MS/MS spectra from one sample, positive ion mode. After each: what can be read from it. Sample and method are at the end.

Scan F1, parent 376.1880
strong (>30%): 70.0660 [C4H8N+] 229.1554 [C11H21N2O3+]
medium (5-30%): 120.0814 [C8H10N+] 217.1342 [C13H17N2O+] 245.1292 [C14H17N2O2+]
weak (<5%): 86.0972 [C5H12N+] 132.1024 183.1499
Result: Likely formula C19H25N3O5 ([M+H]+, ion C19H26N3O5+). Confidence 0.89. Retention 8.7 min.

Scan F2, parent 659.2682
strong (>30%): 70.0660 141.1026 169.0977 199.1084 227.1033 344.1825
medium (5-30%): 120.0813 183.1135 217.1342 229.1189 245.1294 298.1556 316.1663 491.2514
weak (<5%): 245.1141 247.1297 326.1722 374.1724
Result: Small ions: 169.0977 C8H13N2O2+, 141.1026 C7H13N2O+, 120.0813 C8H10N+. No confident formula. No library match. Retention 8.8 min.

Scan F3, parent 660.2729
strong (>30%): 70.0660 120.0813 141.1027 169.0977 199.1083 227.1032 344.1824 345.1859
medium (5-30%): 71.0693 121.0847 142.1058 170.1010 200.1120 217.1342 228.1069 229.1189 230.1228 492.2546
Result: Small ions: 169.0977 C8H13N2O2+, 141.1027 C7H13N2O+, 120.0813 C8H10N+. No confident formula. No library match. Retention 8.8 min.

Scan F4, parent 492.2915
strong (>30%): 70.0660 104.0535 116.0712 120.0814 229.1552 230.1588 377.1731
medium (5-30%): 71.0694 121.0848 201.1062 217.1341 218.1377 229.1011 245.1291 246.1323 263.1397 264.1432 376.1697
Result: Likely formula C25H38N4O6 ([M+H]+, ion C25H39N4O6+). The selected precursor is its M+1 isotope peak. Confidence 0.83. Retention 8.8 min.

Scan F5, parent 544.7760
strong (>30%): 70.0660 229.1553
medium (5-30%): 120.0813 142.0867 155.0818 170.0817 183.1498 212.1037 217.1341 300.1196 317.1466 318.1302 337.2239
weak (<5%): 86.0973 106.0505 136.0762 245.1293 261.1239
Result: Small ions: 170.0817 C8H12NO3+, 155.0818 C7H11N2O2+, 142.0867 C7H12NO2+, 120.0813 C8H10N+. No confident formula. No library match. Retention 8.8 min.

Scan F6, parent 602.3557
strong (>30%): 70.0660 [C4H8N+] 211.1447 [C11H19N2O2+] 279.1347 [C14H19N2O4+]
medium (5-30%): 86.0972 [C5H12N+] 101.0716 [C4H9N2O+] 136.0873 [C7H10N3+] 164.0823 [C8H10N3O+] 183.1499 [C10H19N2O+] 229.1548 [C11H21N2O3+] 249.1351 277.1302 277.1671 [C14H21N4O2+] 324.2291 [C17H30N3O3+] 392.2189 [C20H30N3O5+] 602.3638 [precursor]
weak (<5%): 217.1350 261.1244 487.2678
Result: Likely formula C31H47N5O7 ([M+H]+, ion C31H48N5O7+). Confidence 0.75. Retention 8.8 min.
Structure candidates for C31H47N5O7 [M+H]+, most likely first: CC(C)CC(N)C(=O)N1CCCC1C(=O)NC(CC(C)C)C(=O)NC(Cc1ccc(O)cc1)C(=O)N1CCCC1C(=O)O (in silico) (8%); CC(C)CC(NC(=O)C(CC(C)C)NC(=O)C1CCCN1C(=O)C1CCCN1)C(=O)NC(Cc1ccc(O)cc1)C(=O)O (in silico) (3%); not listed (89%)

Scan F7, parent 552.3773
strong (>30%): 70.0660 [C4H8N+] 229.1553 [C11H21N2O3+] 439.1965
medium (5-30%): 86.0972 [C5H12N+] 183.1499 [C10H19N2O+] 211.1447 [C11H19N2O2+] 296.1377 [C14H20N2O5+•] 324.1327 324.2291 [C17H30N3O3+] 342.1434 [C13H20N5O6+] 438.2123
weak (<5%): 120.0661 136.0761 155.0818 195.0745 212.1036 217.0819 314.1357
Result: Likely formula C28H49N5O6 ([M+H]+, ion C28H50N5O6+). Class: Carboxylic acids and derivatives. Confidence 0.98. Retention 8.9 min.
Structure candidates for C28H49N5O6 [M+H]+, most likely first: CCC(C)C(N)C(=O)N1CCCC1C(=O)NC(C(=O)N1CCCC1C(=O)NC(C(=O)O)C(C)CC)C(C)CC (in silico) (16%); CC(C)CC(N)C(=O)N1CCCC1C(=O)NC(CC(C)C)C(=O)N1CCCC1C(=O)NC(CC(C)C)C(=O)O (8%); not listed (76%)

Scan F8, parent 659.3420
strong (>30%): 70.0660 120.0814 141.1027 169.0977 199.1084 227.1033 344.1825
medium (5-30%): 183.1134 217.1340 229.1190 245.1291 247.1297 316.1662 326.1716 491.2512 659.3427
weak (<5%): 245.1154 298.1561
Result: Best ion formula, uncertain: C32H48N7O6S+. The selected precursor is its M+1 isotope peak. Confidence 0.77. Retention 8.9 min.

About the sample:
Organism or sample type: Pseudomonas putida
MS platform: Q Exactive
Preparation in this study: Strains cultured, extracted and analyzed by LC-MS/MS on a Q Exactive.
Strain: NA-1
Data set: Tiny Earth JGI strains Batch 1
Accession: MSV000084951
